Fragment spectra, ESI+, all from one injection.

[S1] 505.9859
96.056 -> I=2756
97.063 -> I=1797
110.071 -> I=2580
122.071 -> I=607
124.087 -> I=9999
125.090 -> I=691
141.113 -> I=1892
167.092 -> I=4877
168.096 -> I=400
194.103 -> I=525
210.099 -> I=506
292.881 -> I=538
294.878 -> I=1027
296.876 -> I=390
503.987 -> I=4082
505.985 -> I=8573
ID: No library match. No confident formula. Low-mass fragments fit 141.113 C6H13N4+, 124.087 C6H10N3+, 122.071 C6H8N3+, 110.071 C5H8N3+, 96.056 C4H6N3+. RT = 1052 s

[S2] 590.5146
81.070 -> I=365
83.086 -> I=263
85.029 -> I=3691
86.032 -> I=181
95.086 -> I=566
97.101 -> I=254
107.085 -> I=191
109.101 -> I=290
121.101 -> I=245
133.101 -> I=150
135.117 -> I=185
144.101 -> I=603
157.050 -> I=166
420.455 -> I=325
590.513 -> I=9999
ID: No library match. Tentative formulas, best first: C37H68NO4+ (score 0.86, explains 80%). Under C37H68NO4+: main product ions: 157.050 C7H9O4+, 135.117 C10H15+, 133.101 C10H13+, 121.101 C9H13+, 109.101 C8H13+, 107.085 C8H11+, 97.101 C7H13+, 95.086 C7H11+, 85.029 C4H5O2+, 83.086 C6H11+, 81.070 C6H9+. RT = 1052 s

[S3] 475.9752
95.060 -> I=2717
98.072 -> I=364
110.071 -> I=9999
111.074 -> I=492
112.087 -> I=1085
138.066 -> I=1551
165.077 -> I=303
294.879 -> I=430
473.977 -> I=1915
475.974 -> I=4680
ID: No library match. No confident formula. Low-mass fragments fit 138.066 C6H8N3O+, 112.087 C5H10N3+, 110.071 C5H8N3+, 95.060 C5H7N2+. RT = 1054 s

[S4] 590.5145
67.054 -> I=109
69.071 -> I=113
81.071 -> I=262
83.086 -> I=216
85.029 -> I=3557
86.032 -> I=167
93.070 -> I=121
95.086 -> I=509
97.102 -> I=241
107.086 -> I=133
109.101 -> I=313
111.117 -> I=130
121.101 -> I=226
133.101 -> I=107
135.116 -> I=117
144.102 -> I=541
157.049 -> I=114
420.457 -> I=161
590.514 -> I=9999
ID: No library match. Tentative formulas, best first: C37H68NO4+ (score 0.89, explains 93%). Under C37H68NO4+: assigned ions: 420.457 C29H58N+, 121.101 C9H13+, 109.101 C8H13+, 97.102 C7H13+, 95.086 C7H11+, 85.029 C4H5O2+, 83.086 C6H11+, 81.071 C6H9+. RT = 1054 s

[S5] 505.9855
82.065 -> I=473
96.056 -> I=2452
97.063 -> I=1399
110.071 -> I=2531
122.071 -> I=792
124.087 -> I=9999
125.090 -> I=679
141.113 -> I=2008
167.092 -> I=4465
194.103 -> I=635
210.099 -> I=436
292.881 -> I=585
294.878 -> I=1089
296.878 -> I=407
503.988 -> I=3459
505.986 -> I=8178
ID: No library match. No confident formula. Low-mass fragments fit 141.113 C6H13N4+, 124.087 C6H10N3+, 122.071 C6H8N3+, 110.071 C5H8N3+, 96.056 C4H6N3+. RT = 1054 s

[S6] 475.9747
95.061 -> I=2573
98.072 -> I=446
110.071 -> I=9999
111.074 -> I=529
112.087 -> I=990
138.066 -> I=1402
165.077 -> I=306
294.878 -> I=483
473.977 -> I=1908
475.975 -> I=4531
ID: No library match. No confident formula. Low-mass fragments fit 138.066 C6H8N3O+, 112.087 C5H10N3+, 110.071 C5H8N3+, 95.061 C5H7N2+. RT = 1055 s

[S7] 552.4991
85.029 -> I=4697 "C4H5O2+"
136.087 -> I=712
144.102 -> I=508 "C7H14NO2+"
517.986 -> I=418
552.498 -> I=9999 "C34H66NO4+ precursor"
ID: Tentative composition C34H66NO4+. This ion alone may not settle the call. (p = 0.66). RT = 1056 s

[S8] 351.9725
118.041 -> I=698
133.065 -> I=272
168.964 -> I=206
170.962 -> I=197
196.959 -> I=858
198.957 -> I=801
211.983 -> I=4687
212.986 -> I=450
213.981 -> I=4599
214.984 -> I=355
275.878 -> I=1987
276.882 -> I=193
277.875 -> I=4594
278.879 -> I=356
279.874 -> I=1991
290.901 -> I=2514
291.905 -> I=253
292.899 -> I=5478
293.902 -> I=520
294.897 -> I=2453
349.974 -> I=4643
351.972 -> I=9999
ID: Likely inorganic or metal-containing ion. (p = 0.80). RT = 1072 s

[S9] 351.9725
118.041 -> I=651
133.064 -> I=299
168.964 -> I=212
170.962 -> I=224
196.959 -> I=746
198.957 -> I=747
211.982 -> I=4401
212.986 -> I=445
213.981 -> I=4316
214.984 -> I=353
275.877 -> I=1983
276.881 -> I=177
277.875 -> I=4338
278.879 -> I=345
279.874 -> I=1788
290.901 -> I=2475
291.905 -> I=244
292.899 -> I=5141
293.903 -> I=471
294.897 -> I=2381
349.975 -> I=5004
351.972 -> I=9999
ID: Likely inorganic or metal-containing ion. (p = 0.80). RT = 1074 s

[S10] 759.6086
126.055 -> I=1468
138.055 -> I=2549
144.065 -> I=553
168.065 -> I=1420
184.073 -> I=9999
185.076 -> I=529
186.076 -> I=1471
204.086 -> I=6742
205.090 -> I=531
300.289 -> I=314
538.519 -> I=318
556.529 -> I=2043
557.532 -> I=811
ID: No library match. No confident formula. Mass differences fit C8H13NO5 to 556.529. Low-mass fragments fit 144.065 C6H10NO3+. RT = 1074 s

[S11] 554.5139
85.029 -> I=5488 "C4H5O2+"
144.102 -> I=557 "C7H14NO2+"
552.498 -> I=1340
554.513 -> I=9999 "C34H68NO4+ precursor"
ID: Likely the lipid CAR 27:0 (C34H67NO4, [M+H]+). (p = 0.73). RT = 1076 s

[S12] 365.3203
81.071 -> I=1280 "C6H9+"
105.070 -> I=412 "C8H9+"
124.087 -> I=717
155.085 -> I=404 "C12H11+"
157.102 -> I=1127 "C12H13+"
183.117 -> I=588 "C14H15+"
197.133 -> I=533 "C15H17+"
211.149 -> I=577 "C16H19+"
225.166 -> I=443
365.321 -> I=9999 "C27H41+ precursor"
ID: The ion is C27H41+. This scan alone may not settle the call. (p = 0.91). RT = 1079 s

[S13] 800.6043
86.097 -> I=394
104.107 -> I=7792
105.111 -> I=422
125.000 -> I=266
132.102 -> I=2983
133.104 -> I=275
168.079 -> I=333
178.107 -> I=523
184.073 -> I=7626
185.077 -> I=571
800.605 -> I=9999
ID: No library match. No confident formula. Low-mass fragments fit 132.102 C6H14NO2+, 104.107 C5H14NO+, 86.097 C5H12N+. RT = 1080 s

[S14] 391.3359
81.070 -> I=1307 "C6H9+"
95.086 -> I=605 "C7H11+"
105.070 -> I=407 "C8H9+"
109.101 -> I=724 "C8H13+"
123.117 -> I=390 "C9H15+"
131.086 -> I=334 "C10H11+"
137.132 -> I=460 "C10H17+"
143.085 -> I=666 "C11H11+"
155.086 -> I=629 "C12H11+"
157.101 -> I=1473 "C12H13+"
169.101 -> I=355 "C13H13+"
171.117 -> I=381 "C13H15+"
183.116 -> I=698
185.133 -> I=441 "C14H17+"
197.132 -> I=798 "C15H17+"
199.148 -> I=417 "C15H19+"
211.148 -> I=711 "C16H19+"
225.164 -> I=522 "C17H21+"
253.195 -> I=451 "C19H25+"
293.227 -> I=454 "C22H29+ loss of C7H14"
307.242 -> I=515 "C23H31+ loss of C6H12"
391.336 -> I=9999 "C29H43+ precursor"
ID: Tentative composition C29H43+. (p = 0.76). RT = 1081 s

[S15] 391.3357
81.070 -> I=2112 "C6H9+"
95.086 -> I=707 "C7H11+"
105.070 -> I=449 "C8H9+"
109.101 -> I=945 "C8H13+"
123.116 -> I=529 "C9H15+"
137.132 -> I=475 "C10H17+"
143.085 -> I=597 "C11H11+"
145.101 -> I=536 "C11H13+"
155.085 -> I=511 "C12H11+"
157.101 -> I=1692 "C12H13+"
169.101 -> I=396
171.116 -> I=458 "C13H15+"
183.116 -> I=962 "C14H15+"
185.132 -> I=460 "C14H17+"
197.132 -> I=928
199.147 -> I=435
211.148 -> I=760 "C16H19+"
225.163 -> I=619 "C17H21+"
253.194 -> I=582
293.226 -> I=418 "C22H29+ loss of C7H14"
307.241 -> I=514 "C23H31+ loss of C6H12"
391.335 -> I=9999 "C29H43+ precursor"
ID: Tentative composition C29H43+. (p = 0.76). RT = 1084 s

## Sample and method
Organism or sample type: Verongula (sponge)
Study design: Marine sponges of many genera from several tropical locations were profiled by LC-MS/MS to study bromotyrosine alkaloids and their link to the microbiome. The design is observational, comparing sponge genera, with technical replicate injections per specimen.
This injection: method: C18 reversed phase, positive ESI, Bruker ImpactII Qq-TOF; extract: dichloromethane-methanol (1:1); setting: Florida Keys; material: frozen sponge tissue
Dataset: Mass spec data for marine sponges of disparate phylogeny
Tags: Marine sponge, Natural products
Repository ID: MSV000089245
